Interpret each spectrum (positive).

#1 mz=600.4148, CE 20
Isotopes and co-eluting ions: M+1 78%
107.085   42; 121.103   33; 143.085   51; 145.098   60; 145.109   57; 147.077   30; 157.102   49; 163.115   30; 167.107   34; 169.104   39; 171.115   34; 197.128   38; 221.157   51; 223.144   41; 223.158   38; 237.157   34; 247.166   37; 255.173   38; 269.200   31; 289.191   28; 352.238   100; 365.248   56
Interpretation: Fragments with one fitting formula: 121.103 C9H13+. No formula scored well. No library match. Eluted at 158 s.

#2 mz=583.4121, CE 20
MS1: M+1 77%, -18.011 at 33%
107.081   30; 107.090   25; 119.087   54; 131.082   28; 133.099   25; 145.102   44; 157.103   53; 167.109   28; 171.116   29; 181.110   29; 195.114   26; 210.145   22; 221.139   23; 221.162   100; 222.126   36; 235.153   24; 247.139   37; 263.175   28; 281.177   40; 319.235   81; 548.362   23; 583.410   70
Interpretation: Ion formula probably C40H55O3+. This scan alone may not settle the call. Much of the strong signal is not assigned to this ion. Eluted at 156 s.

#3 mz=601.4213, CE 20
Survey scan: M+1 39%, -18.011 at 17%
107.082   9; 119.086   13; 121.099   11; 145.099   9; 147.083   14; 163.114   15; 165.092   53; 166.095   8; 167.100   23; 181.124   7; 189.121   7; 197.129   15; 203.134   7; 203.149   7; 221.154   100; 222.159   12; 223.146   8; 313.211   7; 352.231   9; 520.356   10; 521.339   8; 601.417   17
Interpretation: Composition C40H57O4+; not identified further. Class: Prenol lipids. This scan alone may not settle the call. Estimated probability 0.98. Eluted at 168 s.

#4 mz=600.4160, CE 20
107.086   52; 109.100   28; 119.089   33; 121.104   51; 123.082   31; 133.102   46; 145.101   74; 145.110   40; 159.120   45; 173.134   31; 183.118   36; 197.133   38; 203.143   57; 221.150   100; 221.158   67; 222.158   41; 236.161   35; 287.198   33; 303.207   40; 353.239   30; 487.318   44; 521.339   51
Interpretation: Fragments with one fitting formula: 123.082 C8H11O+, 107.086 C8H11+. No formula scored well. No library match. Eluted at 163 s.

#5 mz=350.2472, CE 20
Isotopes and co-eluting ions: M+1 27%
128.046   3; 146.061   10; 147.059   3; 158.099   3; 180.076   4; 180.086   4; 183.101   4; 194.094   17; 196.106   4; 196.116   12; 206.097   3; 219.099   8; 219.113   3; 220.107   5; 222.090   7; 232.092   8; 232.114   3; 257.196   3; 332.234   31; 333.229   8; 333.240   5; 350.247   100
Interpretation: Ion formula probably C24H32NO+. This scan alone may not settle the call. Eluted at 160 s.

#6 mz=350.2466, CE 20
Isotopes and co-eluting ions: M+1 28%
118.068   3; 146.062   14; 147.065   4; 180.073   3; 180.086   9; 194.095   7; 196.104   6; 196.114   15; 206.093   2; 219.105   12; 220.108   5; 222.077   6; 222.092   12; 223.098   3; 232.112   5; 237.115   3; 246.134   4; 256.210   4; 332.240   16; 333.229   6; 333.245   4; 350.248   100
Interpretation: Ion formula probably C24H32NO+. This scan alone may not settle the call. Eluted at 161 s.

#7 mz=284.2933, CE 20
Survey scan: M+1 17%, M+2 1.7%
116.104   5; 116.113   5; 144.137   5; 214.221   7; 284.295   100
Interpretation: Composition C18H38NO+; not identified further. Eluted at 169 s.

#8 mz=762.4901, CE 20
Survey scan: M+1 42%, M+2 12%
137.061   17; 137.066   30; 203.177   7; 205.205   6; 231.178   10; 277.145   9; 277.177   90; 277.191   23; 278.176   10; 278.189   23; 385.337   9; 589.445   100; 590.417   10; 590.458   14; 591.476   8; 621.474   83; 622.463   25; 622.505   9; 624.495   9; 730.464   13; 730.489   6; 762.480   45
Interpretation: Mass differences fit CH4O to 730.464, C2H8NO4P to 621.474. No formula scored well. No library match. Eluted at 169 s.

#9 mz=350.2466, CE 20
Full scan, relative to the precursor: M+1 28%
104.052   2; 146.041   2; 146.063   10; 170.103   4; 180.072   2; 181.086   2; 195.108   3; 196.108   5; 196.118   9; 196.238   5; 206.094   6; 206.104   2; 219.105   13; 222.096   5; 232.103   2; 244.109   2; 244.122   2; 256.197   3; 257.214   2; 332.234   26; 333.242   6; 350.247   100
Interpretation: Mass differences fit H2O to 332.234. Ion formula probably C24H32NO+. This scan alone may not settle the call. Eluted at 162 s.

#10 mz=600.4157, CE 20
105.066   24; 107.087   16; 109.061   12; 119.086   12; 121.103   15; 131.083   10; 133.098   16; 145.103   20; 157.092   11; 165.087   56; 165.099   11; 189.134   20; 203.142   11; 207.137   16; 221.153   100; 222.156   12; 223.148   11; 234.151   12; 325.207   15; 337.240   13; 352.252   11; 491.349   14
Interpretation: Fragments with one fitting formula: 121.103 C9H13+, 107.087 C8H11+. No formula scored well. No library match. Eluted at 167 s.

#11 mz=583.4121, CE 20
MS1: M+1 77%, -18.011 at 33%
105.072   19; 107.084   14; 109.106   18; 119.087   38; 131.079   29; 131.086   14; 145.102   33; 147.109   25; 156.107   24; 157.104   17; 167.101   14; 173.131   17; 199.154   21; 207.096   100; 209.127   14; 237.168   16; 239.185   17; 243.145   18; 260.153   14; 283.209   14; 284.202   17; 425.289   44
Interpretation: Ion formula probably C40H55O3+. This scan alone may not settle the call. Much of the strong signal is not assigned to this ion. Eluted at 157 s.

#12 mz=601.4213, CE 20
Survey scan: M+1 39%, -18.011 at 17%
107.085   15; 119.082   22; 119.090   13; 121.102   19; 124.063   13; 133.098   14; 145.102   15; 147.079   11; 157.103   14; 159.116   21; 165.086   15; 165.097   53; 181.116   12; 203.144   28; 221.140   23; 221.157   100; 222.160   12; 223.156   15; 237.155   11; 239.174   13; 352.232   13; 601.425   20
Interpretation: Composition C40H57O4+; not identified further. This scan alone may not settle the call. Much of the strong signal is not assigned to this ion. Eluted at 169 s.

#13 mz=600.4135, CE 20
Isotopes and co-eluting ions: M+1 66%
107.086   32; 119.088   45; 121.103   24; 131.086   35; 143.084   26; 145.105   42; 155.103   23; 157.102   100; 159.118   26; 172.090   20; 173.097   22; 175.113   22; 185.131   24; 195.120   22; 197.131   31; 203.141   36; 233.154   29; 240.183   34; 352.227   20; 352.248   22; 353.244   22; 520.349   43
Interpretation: Fragments with one fitting formula: 121.103 C9H13+, 107.086 C8H11+. No formula scored well. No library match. Eluted at 158 s.

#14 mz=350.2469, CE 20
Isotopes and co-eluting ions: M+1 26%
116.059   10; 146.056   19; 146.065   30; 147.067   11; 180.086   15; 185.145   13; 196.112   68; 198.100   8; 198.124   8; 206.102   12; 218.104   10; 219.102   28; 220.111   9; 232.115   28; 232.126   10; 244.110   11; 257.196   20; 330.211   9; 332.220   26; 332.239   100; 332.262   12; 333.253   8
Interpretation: Mass differences fit H2O to 332.239. Ion formula probably C24H32NO+. Estimated probability 0.70. Eluted at 162 s.
Candidates for C24H31NO [M+H]+, with the chance of each: Abiraterone, CC12CCC(O)CC1=CCC1C2CCC2(C)C(c3cccnc3)=CCC12: 0.10; something else: 0.90

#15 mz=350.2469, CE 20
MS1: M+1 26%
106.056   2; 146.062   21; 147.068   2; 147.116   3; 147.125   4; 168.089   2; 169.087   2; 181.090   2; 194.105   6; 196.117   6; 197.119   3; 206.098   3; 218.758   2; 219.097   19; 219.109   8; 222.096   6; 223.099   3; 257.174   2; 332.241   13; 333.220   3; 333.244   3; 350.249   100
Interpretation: Mass differences fit NH3 to 333.220. Ion formula probably C24H32NO+. This scan alone may not settle the call. Eluted at 163 s.

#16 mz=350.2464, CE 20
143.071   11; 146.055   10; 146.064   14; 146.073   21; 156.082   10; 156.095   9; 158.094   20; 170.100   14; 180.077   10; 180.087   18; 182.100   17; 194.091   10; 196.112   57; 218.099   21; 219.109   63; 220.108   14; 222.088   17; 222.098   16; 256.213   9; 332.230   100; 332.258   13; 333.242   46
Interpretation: Ion formula probably C24H32NO+. This scan alone may not settle the call. Eluted at 159 s.

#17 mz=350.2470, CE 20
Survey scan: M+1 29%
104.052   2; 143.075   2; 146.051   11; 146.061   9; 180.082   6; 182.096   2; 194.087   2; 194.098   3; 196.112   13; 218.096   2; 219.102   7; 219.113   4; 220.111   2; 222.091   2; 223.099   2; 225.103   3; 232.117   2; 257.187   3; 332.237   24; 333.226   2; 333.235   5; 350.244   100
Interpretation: Mass differences fit H2O to 332.237. Ion formula probably C24H32NO+. Estimated probability 0.84. Eluted at 161 s.
Candidates, with the chance of each: Abiraterone, CC12CCC(O)CC1=CCC1C2CCC2(C)C(c3cccnc3)=CCC12 as [M+H]+: 0.15; CC12CCC(O)CC1=CCC1C2CCC2(C)C(c3ccncc3)=CCC12 as [M+H]+: 0.10; CC12CCC(O)CC1=CCC1C2CCC2(C)C(c3ccccn3)=CCC12 as [M+H]+: 0.08; CC12CCC(O)C=C1CCC1C2CCC2(C)C(c3cccnc3)=CCC12 as [M+H]+: 0.07; CC12CCC(O)CC1=CCC1C2CCC2(C)C1CCC2(O)c1ccccn1 as [M+H-H2O]+: 0.04; something else: 0.56

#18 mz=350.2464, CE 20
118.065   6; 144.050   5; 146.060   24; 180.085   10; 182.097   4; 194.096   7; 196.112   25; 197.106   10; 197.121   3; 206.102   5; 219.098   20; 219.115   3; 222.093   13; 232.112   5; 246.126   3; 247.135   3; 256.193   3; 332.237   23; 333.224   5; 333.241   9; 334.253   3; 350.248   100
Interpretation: Mass differences fit H2O to 332.237. Ion formula probably C24H32NO+. This scan alone may not settle the call. Estimated probability 0.69. Eluted at 159 s.

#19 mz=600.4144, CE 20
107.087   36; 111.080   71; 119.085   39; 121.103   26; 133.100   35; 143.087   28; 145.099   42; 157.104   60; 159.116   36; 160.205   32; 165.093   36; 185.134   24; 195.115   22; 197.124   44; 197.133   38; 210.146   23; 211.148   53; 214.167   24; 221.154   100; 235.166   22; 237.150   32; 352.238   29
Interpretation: Fragments with one fitting formula: 121.103 C9H13+, 107.087 C8H11+. No formula scored well. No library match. Eluted at 162 s.

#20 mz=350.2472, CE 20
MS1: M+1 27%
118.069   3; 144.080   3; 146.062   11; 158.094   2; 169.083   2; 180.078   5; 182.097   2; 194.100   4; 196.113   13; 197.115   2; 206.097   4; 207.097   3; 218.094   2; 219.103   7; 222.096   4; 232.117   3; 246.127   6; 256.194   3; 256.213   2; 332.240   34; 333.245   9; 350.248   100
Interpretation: Mass differences fit H2O to 332.240. Ion formula probably C24H32NO+. This scan alone may not settle the call. Estimated probability 0.69. Eluted at 160 s.

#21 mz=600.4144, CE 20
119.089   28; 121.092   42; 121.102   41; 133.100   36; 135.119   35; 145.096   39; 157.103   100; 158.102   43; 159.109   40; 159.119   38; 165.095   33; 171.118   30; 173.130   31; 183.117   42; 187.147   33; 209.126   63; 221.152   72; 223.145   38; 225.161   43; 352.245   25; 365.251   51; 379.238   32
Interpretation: Fragments with one fitting formula: 135.119 C10H15+, 121.102 C9H13+. No formula scored well. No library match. Eluted at 162 s.

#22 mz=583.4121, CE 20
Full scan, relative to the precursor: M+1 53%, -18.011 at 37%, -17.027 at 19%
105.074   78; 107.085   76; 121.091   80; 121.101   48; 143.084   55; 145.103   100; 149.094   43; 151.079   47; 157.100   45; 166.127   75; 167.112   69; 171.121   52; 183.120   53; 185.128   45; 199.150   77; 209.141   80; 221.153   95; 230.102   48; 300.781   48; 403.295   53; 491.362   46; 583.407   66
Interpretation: Ion formula probably C40H55O3+. This scan alone may not settle the call. Much of the strong signal is not assigned to this ion. Eluted at 156 s.

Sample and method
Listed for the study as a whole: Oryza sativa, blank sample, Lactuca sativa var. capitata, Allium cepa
MS platform: Waters Xevo G2 Q-Tof
Run details: tissue: shoot system; organism: Houttuynia cordata
Project: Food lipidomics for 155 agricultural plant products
